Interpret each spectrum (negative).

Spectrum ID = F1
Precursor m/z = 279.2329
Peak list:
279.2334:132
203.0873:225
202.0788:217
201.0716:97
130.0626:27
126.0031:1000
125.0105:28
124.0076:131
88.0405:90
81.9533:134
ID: Tentative composition C18H31O2-. Some main peaks are unassigned, so the spectrum may be mixed. Retention time: 3.9 min. Energy setting: 40.

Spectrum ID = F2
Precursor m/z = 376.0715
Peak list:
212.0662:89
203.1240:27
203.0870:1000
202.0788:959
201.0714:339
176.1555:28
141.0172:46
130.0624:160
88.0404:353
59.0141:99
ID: Fragments with one fitting formula: 88.0404 C3H6NO2-, 59.0141 C2H3O2-. Retention time: 3.9 min. Energy setting: 40.

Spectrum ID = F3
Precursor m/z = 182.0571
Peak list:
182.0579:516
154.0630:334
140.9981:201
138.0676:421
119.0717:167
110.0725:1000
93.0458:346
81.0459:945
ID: [M-H]- of C7H9N3O3, probably 2-formamido-3-(1H-imidazol-5-yl)propanoic acid, O=CNC(Cc1cnc[nH]1)C(=O)O. Likely class: Carboxylic acids and derivatives. Retention time: 3.7 min. Energy setting: 40.
Possible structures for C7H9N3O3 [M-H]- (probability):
- 2-formamido-3-(1H-imidazol-5-yl)propanoic acid, O=CNC(Cc1cnc[nH]1)C(=O)O: 0.71
- not listed: 0.29

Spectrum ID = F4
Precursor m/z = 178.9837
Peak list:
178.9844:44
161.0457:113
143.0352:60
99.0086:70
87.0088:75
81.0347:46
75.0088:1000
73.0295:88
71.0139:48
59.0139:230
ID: Tentative formulas, best first: C5H7O3S2- (83% of fragment height). If right, neutral C5H8O3S2, [M-H]-. Fragments with one fitting formula: 75.0088 C2H3O3-. The spectrum may be mixed. Retention time: 3.7 min. Energy setting: 40.

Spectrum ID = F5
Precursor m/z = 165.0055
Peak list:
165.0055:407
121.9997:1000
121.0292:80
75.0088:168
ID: Likely formula C5H2N4O3 ([M-H]-, ion C5HN4O3-). Retention time: 3.8 min. Energy setting: 40.
Possible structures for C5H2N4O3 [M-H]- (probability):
- 2,6-dihydroxy-7,9-dihydro-8H-purin-8-one, O=C1N=c2nc(O)nc(O)c2=N1: 0.36
- O=C1N=C(O)C2=[N+]([O-])C=NC2=N1 (in silico): 0.03
- not listed: 0.61

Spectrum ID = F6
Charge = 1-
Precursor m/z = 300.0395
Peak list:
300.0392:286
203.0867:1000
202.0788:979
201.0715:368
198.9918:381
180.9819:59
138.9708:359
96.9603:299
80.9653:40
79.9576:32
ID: Composition C8H14NO9S-; not identified further. Some main peaks are unassigned, so the spectrum may be mixed. Retention time: 3.8 min. Energy setting: 40.

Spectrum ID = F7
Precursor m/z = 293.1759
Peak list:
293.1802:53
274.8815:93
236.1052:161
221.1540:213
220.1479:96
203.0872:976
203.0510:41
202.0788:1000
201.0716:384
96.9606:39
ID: Tentative composition C17H25O4-. Some main peaks are unassigned, so the spectrum may be mixed. Retention time: 3.7 min. Energy setting: 40.

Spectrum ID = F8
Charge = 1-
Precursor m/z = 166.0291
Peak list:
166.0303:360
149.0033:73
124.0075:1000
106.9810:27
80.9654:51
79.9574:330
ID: Tentative composition C3H8N3O3S-. This spectrum alone may not be enough to confirm it. Retention time: 3.7 min. Energy setting: 40.
Possible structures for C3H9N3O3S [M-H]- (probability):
- 2-carbamimidamidoethanesulfonic acid, N=C(N)NCCS(=O)(=O)O: 0.32
- not listed: 0.68

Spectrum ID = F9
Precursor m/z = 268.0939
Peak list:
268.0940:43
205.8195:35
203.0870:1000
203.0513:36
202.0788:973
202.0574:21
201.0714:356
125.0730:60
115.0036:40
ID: Tentative formulas, best first: C17H12F2N- (73% of fragment height). Retention time: 3.8 min. Energy setting: 40.

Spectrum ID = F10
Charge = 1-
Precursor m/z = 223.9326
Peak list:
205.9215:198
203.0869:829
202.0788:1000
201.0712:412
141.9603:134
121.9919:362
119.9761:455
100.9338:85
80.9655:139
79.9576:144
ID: Reads as inorganic or metal-containing ion. A better scan would help confirm this. Retention time: 3.8 min. Energy setting: 40.

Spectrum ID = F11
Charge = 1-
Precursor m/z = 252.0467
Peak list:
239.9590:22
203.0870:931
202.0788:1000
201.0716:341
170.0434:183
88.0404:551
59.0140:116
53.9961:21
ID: Fragments with one fitting formula: 59.0140 C2H3O2-. Retention time: 3.9 min. Energy setting: 40.

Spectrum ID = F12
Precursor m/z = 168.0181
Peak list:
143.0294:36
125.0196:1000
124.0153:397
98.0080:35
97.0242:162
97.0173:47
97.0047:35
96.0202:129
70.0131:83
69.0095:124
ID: Fragments with one fitting formula: 96.0202 C3H2N3O-, 69.0095 C2HN2O-. The spectrum may be mixed. Retention time: 3.8 min. Energy setting: 40.

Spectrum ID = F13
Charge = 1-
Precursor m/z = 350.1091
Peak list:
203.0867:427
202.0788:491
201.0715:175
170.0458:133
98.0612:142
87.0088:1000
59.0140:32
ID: Tentative composition C13H20NO10-. Retention time: 3.7 min. Energy setting: 40.
Possible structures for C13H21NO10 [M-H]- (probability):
- N-Acetyl-9-O-acetylneuraminic acid, CC(=O)NC1C(O)CC(O)(C(=O)O)OC1C(O)C(O)COC(C)=O: 0.30
- CC(=O)NC1C(OC(C)=O)CC(O)(C(=O)O)OC1C(O)C(O)CO: 0.07
- 7-O-Acetyl-N-acetylneuraminic acid, CC(=O)NC1C(O)CC(O)(C(=O)O)OC1C(OC(C)=O)C(O)CO: 0.06
- CC(=O)NC1C(O)CC(O)(C(=O)O)OC1C(O)C(CO)OC(C)=O: 0.04
- not listed: 0.53

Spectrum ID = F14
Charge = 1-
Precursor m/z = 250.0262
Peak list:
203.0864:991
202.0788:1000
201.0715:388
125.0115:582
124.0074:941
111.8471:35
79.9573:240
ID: Tentative composition C4H13N2O6S2-. What was isolated is the M+1 isotope of that ion. Retention time: 3.8 min. Energy setting: 40.

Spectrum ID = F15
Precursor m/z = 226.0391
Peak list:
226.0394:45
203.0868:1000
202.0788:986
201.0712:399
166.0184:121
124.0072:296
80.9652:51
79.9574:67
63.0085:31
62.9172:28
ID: Tentative composition C6H12NO6S-. This ion alone may not settle the call. Some main peaks are unassigned, so the spectrum may be mixed. Retention time: 3.8 min. Energy setting: 40.

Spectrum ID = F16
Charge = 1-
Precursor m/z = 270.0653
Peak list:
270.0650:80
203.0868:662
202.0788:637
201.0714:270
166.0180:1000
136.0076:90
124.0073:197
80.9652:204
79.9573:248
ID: Likely formula C8H17NO7S ([M-H]-, ion C8H16NO7S-). Retention time: 3.8 min. Energy setting: 40.

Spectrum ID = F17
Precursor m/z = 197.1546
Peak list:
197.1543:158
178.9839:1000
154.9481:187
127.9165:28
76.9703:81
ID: Tentative composition C12H21O2-. Some main peaks are unassigned, so the spectrum may be mixed. The spectrum may be mixed. Retention time: 3.7 min. Energy setting: 40.

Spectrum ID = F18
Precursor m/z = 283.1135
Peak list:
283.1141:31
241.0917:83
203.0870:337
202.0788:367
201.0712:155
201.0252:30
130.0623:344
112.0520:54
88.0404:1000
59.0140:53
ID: Fragments with one fitting formula: 112.0520 C4H6N3O-, 88.0404 C3H6NO2-, 59.0140 C2H3O2-. Retention time: 3.9 min. Energy setting: 40.

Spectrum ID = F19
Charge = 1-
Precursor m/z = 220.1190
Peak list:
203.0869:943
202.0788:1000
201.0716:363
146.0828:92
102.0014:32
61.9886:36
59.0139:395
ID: Tentative composition C9H18NO5-. Some main peaks are unassigned, so the spectrum may be mixed. Retention time: 3.7 min. Energy setting: 40.

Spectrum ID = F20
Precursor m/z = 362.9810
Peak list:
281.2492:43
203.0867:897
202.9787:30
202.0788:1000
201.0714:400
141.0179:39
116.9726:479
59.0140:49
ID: Reads as salt cluster ion (C8H12O8ClNa4-). Retention time: 3.9 min. Energy setting: 40.

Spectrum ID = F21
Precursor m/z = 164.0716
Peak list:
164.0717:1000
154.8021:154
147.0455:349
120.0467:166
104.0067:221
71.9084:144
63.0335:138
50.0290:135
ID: Likely formula C9H11NO2 ([M-H]-, ion C9H10NO2-). Retention time: 3.7 min. Energy setting: 10.

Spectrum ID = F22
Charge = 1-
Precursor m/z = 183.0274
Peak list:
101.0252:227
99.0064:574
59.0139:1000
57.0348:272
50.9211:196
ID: Fragments with one fitting formula: 59.0139 C2H3O2-, 57.0348 C3H5O-. Retention time: 3.7 min. Energy setting: 40.

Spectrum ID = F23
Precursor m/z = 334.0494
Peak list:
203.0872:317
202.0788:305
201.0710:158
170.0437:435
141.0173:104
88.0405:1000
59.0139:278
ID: Fragments with one fitting formula: 88.0405 C3H6NO2-, 59.0139 C2H3O2-. Retention time: 3.9 min. Energy setting: 40.

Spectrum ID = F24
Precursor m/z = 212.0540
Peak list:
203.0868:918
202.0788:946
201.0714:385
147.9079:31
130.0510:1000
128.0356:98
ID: Fragments with one fitting formula: 130.0510 C5H8NO3-, 128.0356 C5H6NO3-. Retention time: 3.8 min. Energy setting: 40.

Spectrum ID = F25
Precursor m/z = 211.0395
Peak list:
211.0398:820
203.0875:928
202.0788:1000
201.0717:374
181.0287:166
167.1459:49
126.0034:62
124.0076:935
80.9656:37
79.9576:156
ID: Composition C5H11N2O5S-; not identified further. Some main peaks are unassigned, so the spectrum may be mixed. Retention time: 3.9 min. Energy setting: 40.

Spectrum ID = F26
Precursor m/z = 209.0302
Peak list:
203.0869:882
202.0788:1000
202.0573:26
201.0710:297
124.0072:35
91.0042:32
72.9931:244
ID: Composition C6H9O8-; not identified further. Some main peaks are unassigned, so the spectrum may be mixed. The spectrum may be mixed. Retention time: 3.8 min. Energy setting: 40.

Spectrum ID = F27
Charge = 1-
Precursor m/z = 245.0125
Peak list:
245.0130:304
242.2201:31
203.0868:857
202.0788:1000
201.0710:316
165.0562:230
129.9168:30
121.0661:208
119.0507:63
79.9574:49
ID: Tentative composition C9H9O6S-. This spectrum alone may not be enough to confirm it. Some main peaks are unassigned, so the spectrum may be mixed. Retention time: 3.8 min. Energy setting: 40.

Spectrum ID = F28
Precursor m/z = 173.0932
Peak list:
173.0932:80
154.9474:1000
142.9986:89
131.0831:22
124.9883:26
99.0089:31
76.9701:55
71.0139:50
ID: Likely formula C7H14N2O3 ([M-H]-, ion C7H13N2O3-). Some main peaks are unassigned, so the spectrum may be mixed. The spectrum may be mixed. Retention time: 3.7 min. Energy setting: 40.

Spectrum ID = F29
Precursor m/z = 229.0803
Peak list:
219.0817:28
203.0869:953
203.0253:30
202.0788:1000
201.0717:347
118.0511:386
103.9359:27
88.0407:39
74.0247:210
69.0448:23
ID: Fragments with one fitting formula: 118.0511 C4H8NO3-, 74.0247 C2H4NO2-. Often a marker: 74.0247 (glycinate); isomers are possible. Retention time: 3.9 min. Energy setting: 40.

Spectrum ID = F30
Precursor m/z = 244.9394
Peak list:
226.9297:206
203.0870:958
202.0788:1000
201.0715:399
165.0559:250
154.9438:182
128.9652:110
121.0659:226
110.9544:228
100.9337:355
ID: Neutral losses: H2O to 226.9297. Retention time: 3.8 min. Energy setting: 40.

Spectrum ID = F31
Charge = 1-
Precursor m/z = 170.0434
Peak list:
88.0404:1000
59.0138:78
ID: Likely formula C4H9NO2 ([M-H+HCOONa]-, ion C5H9NNaO4-). This ion alone may not settle the call. Retention time: 3.9 min. Energy setting: 40.

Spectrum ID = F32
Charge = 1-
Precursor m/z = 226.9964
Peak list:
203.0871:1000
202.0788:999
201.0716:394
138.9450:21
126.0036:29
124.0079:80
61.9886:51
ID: Composition C6H8ClO7-; not identified further. This ion alone may not settle the call. Some main peaks are unassigned, so the spectrum may be mixed. Retention time: 3.8 min. Energy setting: 40.

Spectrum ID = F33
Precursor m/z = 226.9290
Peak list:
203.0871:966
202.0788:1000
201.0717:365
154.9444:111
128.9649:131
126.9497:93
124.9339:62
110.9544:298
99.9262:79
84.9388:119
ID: Reads as inorganic or metal-containing ion. Retention time: 3.8 min. Energy setting: 40.

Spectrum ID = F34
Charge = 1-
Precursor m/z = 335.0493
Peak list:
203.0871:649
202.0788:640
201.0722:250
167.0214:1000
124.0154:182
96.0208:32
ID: Composition C10H7N8O6-; not identified further. This ion alone may not settle the call. Some main peaks are unassigned, so the spectrum may be mixed. Retention time: 3.8 min. Energy setting: 40.

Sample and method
Mass spectrometer: Thermo Orbitrap Exploris 120
Preparation in this study: Colon (25 mg) homogenised in cold 80% methanol, dried, reconstituted; HILIC ( Premier ZHILIC) on Orbitrap Exploris 120, negative ESI, m/z 70-1050, pooled QC runs.
Run type: pooled QC
This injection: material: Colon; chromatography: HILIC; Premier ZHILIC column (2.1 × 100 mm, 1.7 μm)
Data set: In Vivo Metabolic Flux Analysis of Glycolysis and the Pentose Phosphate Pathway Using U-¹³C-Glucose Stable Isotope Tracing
